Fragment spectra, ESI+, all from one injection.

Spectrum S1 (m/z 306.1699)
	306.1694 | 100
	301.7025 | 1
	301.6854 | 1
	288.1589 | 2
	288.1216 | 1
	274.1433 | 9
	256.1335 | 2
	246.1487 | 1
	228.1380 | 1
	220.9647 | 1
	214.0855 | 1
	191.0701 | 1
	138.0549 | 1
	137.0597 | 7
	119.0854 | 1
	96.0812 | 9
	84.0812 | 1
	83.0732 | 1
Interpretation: C17H24NO4+; most likely C17H23NO4 as [M+H]+. No structure assigned. RT = 2.0 min.
Candidates for C17H23NO4 [M+H]+, with the chance of each: COC1CC=C2CCN3CCCC4(O)COC(=O)C=C4C23C1 0.18; something else 0.82
Assigned peaks: 306.1694 C17H24NO4+ precursor; 256.1335 C16H18NO2+ (loss of CH6O2); 246.1487 C15H20NO2+ (loss of C2H4O2); 228.1380 C15H18NO+ (loss of C2H6O3); 191.0701 C11H11O3+; 138.0549 C7H8NO2+; 137.0597 C8H9O2+; 119.0854 C9H11+; 96.0812 C6H10N+; 84.0812 C5H10N+

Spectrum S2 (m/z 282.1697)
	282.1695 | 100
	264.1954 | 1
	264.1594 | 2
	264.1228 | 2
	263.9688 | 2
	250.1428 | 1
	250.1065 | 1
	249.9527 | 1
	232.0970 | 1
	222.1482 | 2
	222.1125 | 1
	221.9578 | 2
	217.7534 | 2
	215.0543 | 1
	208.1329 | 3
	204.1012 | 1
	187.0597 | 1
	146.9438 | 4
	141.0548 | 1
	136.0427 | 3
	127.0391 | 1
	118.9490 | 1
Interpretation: Ion formula C15H24NO4+; adduct and structure open. A better scan would help confirm this. RT = 2.0 min

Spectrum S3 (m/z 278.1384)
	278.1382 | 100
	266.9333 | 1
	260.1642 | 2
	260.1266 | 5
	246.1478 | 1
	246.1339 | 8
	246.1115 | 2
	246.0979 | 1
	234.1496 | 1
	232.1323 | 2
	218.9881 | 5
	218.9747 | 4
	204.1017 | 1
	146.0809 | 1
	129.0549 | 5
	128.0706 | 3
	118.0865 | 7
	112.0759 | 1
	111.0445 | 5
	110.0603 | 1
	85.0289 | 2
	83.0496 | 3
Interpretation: Tentative composition C15H20NO4+. RT = 1.9 min.
Assigned peaks: 278.1382 C15H20NO4+ precursor; 234.1496 C14H20NO2+ (loss of CO2); 204.1017 C12H14NO2+ (loss of C3H6O2); 146.0809 C6H12NO3+; 129.0549 C6H9O3+; 128.0706 C6H10NO2+; 118.0865 C5H12NO2+; 112.0759 C6H10NO+; 111.0445 C6H7O2+; 110.0603 C6H8NO+; 85.0289 C4H5O2+; 83.0496 C5H7O+

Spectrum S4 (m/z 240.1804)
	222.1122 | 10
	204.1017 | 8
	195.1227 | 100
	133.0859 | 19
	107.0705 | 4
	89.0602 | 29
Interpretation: C10H26NO5+; most likely C10H22O5 as [M+NH4]+. No structure assigned. Likely class: Organooxygen compounds. RT = 2.0 min.
Candidates for C10H22O5 [M+NH4]+, with the chance of each: 3,6,9,12-Tetraoxatetradecan-1-ol, CCOCCOCCOCCOCCO 0.49; something else 0.51
Assigned peaks: 195.1227 C8H19O5+ (loss of C2H7N); 107.0705 C4H11O3+; 89.0602 C4H9O2+

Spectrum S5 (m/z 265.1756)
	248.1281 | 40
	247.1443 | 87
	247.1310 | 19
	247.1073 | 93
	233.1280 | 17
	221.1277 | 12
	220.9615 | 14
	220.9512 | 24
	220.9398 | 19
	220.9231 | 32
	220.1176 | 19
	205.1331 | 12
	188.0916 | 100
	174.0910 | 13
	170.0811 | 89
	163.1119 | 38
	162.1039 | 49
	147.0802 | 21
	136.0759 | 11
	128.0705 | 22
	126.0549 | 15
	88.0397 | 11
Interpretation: Tentative composition C11H25N2O5+. RT = 2.0 min

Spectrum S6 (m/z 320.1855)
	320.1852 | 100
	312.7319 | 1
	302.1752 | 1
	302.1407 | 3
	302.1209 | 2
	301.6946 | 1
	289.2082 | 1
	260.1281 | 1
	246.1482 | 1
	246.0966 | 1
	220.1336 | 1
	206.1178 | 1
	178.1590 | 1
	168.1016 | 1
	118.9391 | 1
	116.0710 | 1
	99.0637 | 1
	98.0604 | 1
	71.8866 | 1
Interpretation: Tentative composition C18H26NO4+. RT = 2.0 min

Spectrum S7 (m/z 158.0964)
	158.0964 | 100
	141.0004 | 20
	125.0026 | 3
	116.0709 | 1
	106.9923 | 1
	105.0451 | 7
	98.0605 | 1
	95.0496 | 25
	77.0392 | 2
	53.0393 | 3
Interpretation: Low-mass fragments fit 77.0392 C6H5+. RT = 1.9 min

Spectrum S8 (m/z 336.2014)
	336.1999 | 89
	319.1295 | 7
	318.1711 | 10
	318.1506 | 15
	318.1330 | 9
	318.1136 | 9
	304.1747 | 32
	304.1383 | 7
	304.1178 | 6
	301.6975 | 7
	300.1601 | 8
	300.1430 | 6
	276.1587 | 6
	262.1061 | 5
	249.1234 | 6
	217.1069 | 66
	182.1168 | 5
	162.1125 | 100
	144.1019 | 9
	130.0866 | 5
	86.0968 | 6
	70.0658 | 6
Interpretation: Tentative composition C15H30NO7+. A better scan would help confirm this. RT = 2.0 min.
Assigned peaks: 336.1999 C15H30NO7+ precursor; 217.1069 C10H17O5+; 162.1125 C7H16NO3+; 144.1019 C7H14NO2+; 130.0866 C6H12NO2+; 86.0968 C5H12N+; 70.0658 C4H8N+

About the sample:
Organism listed for the study: Synechococcus and Environmental
Mass spectrometer: Q-Exactive HF
Preparation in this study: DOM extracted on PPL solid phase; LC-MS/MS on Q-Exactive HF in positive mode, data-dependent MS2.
Method: Q-Exactive HF, positive mode, MS2
Dataset: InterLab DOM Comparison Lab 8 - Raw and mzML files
Tags: InterLab DOM Samples
Repository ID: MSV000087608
